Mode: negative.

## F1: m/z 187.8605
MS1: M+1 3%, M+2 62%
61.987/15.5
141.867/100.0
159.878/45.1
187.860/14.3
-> Likely inorganic or metal-containing ion. Confidence 0.80. Retention time: 0.0 min. CE 30.

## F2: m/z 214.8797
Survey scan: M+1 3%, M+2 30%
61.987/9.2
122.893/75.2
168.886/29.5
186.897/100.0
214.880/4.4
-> Likely inorganic or metal-containing ion. Confidence 0.80. Retention time: 0.0 min. CE 30.

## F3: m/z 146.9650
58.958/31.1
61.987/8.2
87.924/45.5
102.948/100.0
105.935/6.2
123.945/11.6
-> Likely inorganic or metal-containing ion. Confidence 0.80. Retention time: 0.0 min. CE 30.

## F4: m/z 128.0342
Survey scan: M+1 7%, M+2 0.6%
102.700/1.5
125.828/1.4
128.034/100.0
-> Ion formula probably C5H6NO3-. A better scan would help confirm this. Retention time: 0.0 min. CE 30.

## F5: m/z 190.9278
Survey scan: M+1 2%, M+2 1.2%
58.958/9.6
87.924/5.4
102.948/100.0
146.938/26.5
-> Likely inorganic or metal-containing ion. Confidence 0.80. Retention time: 0.0 min. CE 30.

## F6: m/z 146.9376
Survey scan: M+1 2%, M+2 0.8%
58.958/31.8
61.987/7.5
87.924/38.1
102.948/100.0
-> Likely inorganic or metal-containing ion. Confidence 0.80. Retention time: 0.0 min. CE 30.

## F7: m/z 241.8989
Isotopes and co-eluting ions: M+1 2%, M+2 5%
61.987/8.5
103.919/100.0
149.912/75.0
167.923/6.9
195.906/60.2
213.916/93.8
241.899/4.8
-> Likely inorganic or metal-containing ion. Confidence 0.80. Retention time: 0.0 min. CE 30.

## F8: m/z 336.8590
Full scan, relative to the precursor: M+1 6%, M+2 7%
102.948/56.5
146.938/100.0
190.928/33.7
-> Likely inorganic or metal-containing ion. Confidence 0.80. Retention time: 0.0 min. CE 30.

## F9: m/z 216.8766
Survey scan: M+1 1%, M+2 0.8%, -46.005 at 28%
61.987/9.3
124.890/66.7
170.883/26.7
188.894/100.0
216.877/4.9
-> Likely inorganic or metal-containing ion. Confidence 0.80. Retention time: 0.0 min. CE 30.

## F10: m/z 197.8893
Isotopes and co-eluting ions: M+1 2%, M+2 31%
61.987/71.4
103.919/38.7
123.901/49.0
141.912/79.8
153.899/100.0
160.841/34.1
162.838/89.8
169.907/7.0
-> Likely inorganic or metal-containing ion. Confidence 0.80. Retention time: 0.0 min. CE 30.

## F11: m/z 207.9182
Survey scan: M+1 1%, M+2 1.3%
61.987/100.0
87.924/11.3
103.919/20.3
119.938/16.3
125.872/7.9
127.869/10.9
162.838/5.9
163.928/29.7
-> Likely inorganic or metal-containing ion. Confidence 0.80. Retention time: 0.0 min. CE 30.

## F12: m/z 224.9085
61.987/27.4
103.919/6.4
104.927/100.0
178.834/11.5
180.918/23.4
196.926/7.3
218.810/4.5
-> Likely inorganic or metal-containing ion. Confidence 0.80. Retention time: 0.0 min. CE 30.

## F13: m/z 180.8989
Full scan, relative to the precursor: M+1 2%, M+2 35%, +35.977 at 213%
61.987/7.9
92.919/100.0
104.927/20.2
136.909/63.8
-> Likely inorganic or metal-containing ion. Confidence 0.80. Retention time: 0.1 min. CE 30.

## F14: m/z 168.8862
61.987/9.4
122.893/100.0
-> Likely inorganic or metal-containing ion. Confidence 0.80. Retention time: 0.1 min. CE 30.

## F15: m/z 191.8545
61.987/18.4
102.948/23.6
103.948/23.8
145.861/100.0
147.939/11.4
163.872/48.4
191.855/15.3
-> Likely inorganic or metal-containing ion. Confidence 0.80. Retention time: 0.1 min. CE 30.

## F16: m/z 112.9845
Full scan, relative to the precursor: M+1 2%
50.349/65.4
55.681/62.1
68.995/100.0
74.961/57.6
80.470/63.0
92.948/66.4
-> Likely Trifluoroacetic acid, O=C(O)C(F)(F)F (C2HF3O2, [M-H]-). Some main peaks are unassigned, so the spectrum may be mixed. Retention time: 0.1 min. CE 30.

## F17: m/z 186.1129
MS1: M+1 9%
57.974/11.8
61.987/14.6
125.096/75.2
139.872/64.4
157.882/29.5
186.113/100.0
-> The ion is C9H16NO3-. Retention time: 0.1 min. CE 30.

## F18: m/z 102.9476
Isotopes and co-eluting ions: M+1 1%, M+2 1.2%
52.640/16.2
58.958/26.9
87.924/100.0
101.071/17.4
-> Likely inorganic or metal-containing ion. A better scan would help confirm this. Confidence 0.78. Retention time: 0.1 min. CE 30.

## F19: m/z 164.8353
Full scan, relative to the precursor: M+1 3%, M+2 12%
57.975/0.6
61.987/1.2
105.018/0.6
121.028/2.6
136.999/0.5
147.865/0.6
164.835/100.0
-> Likely inorganic or metal-containing ion. A better scan would help confirm this. Confidence 0.77. Retention time: 0.1 min. CE 30.

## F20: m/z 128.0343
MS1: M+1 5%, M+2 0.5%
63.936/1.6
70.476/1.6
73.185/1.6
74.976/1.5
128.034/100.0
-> Ion formula probably C5H6NO3-. A better scan would help confirm this. Retention time: 0.2 min. CE 30.

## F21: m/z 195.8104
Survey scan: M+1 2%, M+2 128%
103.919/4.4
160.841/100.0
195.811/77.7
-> Likely inorganic or metal-containing ion. A better scan would help confirm this. Confidence 0.78. Retention time: 0.2 min. CE 30.

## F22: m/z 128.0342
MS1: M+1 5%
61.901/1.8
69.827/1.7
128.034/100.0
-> Ion formula probably C5H6NO3-. A better scan would help confirm this. Retention time: 0.2 min. CE 30.

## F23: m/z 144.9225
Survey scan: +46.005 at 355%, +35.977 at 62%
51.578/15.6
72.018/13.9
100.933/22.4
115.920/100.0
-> Likely inorganic or metal-containing ion. A better scan would help confirm this. Confidence 0.78. Retention time: 0.2 min. CE 30.

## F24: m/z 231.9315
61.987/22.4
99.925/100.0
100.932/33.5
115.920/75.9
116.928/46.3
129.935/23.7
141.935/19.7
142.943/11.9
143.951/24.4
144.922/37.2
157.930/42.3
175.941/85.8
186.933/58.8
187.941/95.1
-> Likely inorganic or metal-containing ion. Confidence 0.80. Retention time: 0.3 min. CE 30.

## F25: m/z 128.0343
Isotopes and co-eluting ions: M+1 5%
82.029/1.3 (C4H4NO- loss of CH2O2)
125.898/1.2
128.034/100.0 (C5H6NO3- precursor)
-> Ion formula probably C5H6NO3-. A better scan would help confirm this. Confidence 0.90. Retention time: 0.3 min. CE 30.

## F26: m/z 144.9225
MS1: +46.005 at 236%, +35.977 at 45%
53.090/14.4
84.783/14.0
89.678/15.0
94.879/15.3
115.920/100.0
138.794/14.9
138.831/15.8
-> Likely inorganic or metal-containing ion. A better scan would help confirm this. Confidence 0.78. Retention time: 0.3 min. CE 30.

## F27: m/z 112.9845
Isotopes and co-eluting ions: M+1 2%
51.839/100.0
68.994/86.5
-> The ion is C2F3O2-. A better scan would help confirm this. Some main peaks are unassigned, so the spectrum may be mixed. Retention time: 0.3 min. CE 30.

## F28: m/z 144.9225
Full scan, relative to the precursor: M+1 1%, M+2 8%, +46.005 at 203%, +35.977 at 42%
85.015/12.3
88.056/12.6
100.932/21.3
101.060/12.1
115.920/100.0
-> Likely inorganic or metal-containing ion. A better scan would help confirm this. Confidence 0.78. Retention time: 0.4 min. CE 30.

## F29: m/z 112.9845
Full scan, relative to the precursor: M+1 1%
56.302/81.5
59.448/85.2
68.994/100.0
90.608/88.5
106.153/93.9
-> The ion is C2F3O2-. A better scan would help confirm this. Some main peaks are unassigned, so the spectrum may be mixed. Retention time: 0.4 min. CE 30.

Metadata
Source: Arabidopsis thaliana
Acquired on: Thermo Q Exactive HF hybrid Orbitrap
Preparation in this study: Lyophilized tissue extracted with methanol/MTBE/water; lipids on CSH C18 positive mode, polar metabolites on BEH amide HILIC in positive and negative mode, Thermo Q Exactive HF.
Method: HILIC amide, negative mode
Material: plant tissue
Data set: Arabidopsis Nit1 knockout metabolomics
Accession: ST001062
